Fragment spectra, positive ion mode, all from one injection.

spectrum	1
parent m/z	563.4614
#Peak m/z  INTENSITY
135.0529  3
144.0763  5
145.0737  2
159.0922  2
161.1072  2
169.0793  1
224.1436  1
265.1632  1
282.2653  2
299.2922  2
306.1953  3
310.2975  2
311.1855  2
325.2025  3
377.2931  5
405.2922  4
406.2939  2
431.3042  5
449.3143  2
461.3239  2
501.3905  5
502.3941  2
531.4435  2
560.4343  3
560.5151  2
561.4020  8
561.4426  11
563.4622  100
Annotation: By mass alone: 161.1072 C10H13N2+, 144.0763 C5H10N3O2+. RT = 9.8 min

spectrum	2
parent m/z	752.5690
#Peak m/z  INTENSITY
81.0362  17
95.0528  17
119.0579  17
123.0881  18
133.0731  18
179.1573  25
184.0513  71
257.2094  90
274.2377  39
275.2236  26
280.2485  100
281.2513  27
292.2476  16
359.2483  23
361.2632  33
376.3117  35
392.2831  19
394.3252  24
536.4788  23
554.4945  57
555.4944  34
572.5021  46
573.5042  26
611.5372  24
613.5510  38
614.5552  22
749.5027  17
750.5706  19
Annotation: Tentative composition C43H78NO9+. RT = 9.4 min

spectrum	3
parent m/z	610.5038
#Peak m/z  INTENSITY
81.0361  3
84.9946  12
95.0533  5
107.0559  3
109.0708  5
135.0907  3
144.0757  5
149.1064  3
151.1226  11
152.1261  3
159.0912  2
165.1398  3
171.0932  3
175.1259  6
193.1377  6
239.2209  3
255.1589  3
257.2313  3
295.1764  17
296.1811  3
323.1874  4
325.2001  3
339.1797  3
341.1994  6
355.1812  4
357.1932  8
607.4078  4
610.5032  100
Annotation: By mass alone: 151.1226 C9H15N2+. RT = 8.8 min

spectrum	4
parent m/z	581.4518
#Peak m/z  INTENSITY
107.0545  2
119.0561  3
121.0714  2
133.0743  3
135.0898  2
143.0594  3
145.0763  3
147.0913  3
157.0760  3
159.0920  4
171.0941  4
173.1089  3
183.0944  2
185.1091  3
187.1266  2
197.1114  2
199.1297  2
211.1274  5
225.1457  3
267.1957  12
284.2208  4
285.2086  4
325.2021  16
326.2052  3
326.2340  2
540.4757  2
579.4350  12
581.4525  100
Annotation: By mass alone: 145.0763 C9H9N2+. RT = 9.9 min

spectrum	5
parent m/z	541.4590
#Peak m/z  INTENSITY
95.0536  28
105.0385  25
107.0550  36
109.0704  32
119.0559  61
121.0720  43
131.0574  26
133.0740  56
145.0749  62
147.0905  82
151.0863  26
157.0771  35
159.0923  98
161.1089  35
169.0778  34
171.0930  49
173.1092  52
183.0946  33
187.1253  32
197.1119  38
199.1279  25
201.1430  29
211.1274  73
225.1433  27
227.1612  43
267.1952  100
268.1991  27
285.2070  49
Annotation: By mass alone: 151.0863 C8H11N2O+. RT = 9.8 min

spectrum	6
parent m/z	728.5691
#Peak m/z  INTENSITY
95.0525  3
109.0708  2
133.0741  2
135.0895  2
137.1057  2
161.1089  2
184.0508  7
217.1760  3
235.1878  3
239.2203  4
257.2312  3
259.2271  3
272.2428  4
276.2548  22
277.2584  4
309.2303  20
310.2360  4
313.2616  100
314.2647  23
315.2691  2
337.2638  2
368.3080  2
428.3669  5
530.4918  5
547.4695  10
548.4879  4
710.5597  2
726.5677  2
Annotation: A weak lead: HexCer 35:2;O3, C41H77NO9, [M+H]+. Estimated probability 0.53. RT = 9.3 min.
Peak formulas, by exact mass: 309.2303 C18H31NO3+•; 530.4918 C35H64NO2+; 548.4879 C31H66NO6+

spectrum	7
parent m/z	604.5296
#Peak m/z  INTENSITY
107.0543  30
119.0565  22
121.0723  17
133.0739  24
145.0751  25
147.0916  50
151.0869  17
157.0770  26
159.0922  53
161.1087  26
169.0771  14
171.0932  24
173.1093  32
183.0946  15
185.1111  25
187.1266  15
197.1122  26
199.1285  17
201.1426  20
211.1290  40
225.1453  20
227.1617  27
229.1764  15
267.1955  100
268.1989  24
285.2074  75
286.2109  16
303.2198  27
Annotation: By mass alone: 151.0869 C8H11N2O+. RT = 10.1 min

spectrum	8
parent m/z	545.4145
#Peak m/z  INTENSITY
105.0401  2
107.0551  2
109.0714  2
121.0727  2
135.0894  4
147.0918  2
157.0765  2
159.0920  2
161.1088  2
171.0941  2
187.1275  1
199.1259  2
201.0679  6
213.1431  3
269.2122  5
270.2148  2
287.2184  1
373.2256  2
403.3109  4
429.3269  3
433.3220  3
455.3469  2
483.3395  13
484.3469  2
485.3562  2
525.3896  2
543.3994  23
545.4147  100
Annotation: Unknown. RT = 9.4 min

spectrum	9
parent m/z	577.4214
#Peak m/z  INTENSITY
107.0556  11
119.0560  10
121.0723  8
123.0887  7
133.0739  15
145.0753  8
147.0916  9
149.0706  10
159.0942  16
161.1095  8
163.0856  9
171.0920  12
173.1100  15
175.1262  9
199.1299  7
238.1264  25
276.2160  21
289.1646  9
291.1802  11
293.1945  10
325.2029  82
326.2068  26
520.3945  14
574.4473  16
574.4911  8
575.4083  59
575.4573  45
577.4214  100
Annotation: Not annotated. RT = 9.2 min

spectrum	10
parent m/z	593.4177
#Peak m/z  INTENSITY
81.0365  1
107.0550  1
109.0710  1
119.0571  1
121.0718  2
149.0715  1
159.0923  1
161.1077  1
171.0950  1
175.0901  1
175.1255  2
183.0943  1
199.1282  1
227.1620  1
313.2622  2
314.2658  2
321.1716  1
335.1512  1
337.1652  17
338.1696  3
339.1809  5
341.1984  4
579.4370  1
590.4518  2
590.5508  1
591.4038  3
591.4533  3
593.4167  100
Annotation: By mass alone: 161.1077 C10H13N2+. RT = 9.7 min

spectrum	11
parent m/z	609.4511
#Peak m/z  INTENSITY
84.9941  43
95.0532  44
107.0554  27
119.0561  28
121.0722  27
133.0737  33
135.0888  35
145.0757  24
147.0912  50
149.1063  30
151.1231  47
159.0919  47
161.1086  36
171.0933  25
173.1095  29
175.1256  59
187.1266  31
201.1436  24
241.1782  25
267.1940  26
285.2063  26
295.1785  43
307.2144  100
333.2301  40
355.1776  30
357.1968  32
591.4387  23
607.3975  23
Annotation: Precursor loses H2O to 591.4387. By mass alone: 151.1231 C9H15N2+, 145.0757 C9H9N2+. RT = 8.7 min

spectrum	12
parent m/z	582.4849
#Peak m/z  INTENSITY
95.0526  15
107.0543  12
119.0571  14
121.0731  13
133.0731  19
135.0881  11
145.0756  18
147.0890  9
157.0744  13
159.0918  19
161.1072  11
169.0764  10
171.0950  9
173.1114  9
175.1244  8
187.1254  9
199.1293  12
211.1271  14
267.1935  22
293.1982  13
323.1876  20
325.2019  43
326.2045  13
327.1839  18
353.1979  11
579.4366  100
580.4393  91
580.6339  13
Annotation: By mass alone: 169.0764 C11H9N2+, 161.1072 C10H13N2+, 145.0756 C9H9N2+. RT = 9.8 min

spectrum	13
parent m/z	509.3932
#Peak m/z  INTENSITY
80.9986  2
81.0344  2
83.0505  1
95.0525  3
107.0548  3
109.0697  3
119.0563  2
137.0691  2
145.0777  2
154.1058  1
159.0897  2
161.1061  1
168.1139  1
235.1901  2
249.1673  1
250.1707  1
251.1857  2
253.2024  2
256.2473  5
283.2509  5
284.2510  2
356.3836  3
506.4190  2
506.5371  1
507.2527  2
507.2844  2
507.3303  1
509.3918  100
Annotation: Unknown. RT = 10.0 min

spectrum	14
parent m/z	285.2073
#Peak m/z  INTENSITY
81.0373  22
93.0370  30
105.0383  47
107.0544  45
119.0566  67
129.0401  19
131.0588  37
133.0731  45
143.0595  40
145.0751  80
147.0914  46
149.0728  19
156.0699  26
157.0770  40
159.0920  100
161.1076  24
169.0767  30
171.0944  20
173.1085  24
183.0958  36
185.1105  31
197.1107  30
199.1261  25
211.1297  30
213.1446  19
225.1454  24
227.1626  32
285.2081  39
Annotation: By mass alone: 161.1076 C10H13N2+. RT = 10.1 min

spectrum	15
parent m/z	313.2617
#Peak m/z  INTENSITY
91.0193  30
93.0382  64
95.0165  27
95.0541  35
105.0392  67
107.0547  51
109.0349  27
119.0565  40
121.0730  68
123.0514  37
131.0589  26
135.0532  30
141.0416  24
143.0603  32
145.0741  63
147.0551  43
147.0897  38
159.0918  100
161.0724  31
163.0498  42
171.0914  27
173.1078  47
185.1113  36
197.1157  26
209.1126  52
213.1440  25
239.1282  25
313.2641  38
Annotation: No annotation. RT = 8.9 min

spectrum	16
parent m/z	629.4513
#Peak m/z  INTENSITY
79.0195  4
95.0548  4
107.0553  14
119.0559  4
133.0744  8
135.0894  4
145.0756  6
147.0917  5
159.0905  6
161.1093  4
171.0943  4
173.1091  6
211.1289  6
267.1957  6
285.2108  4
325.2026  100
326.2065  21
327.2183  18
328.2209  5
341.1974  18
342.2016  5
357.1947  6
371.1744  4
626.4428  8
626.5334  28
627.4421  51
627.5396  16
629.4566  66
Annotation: By mass alone: 145.0756 C9H9N2+. RT = 9.5 min

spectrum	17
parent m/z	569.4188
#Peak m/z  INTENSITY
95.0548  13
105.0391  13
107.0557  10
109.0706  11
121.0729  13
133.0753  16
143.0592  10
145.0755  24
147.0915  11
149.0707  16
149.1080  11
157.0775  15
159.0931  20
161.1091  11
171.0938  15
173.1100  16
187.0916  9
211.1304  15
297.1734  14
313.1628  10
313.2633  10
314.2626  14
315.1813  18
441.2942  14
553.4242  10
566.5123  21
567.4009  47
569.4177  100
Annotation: By mass alone: 145.0755 C9H9N2+. RT = 9.3 min

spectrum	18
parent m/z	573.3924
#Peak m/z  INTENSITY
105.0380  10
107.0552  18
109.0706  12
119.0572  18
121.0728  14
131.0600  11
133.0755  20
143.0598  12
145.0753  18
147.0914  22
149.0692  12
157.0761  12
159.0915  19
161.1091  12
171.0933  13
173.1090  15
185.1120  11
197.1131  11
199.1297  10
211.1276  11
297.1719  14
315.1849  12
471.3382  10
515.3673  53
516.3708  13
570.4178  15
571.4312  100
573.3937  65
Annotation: Unknown. RT = 9.7 min

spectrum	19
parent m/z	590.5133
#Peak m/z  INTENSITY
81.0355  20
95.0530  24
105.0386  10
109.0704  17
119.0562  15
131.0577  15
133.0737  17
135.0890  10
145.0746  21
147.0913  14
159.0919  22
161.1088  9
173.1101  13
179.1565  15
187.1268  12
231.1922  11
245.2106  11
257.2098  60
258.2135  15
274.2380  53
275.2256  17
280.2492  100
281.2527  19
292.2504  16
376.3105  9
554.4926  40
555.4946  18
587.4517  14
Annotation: No confident match or formula. RT = 10.0 min

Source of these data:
Source: Sarcophyton glaucum
Mass spectrometer: maXis
Setting: marine, 5-30 m depth
Extract: dichloromethane-methanol (1:1)
Material: soft coral, dried
Method: C18 reverse phase, ESI positive, maXis
Project: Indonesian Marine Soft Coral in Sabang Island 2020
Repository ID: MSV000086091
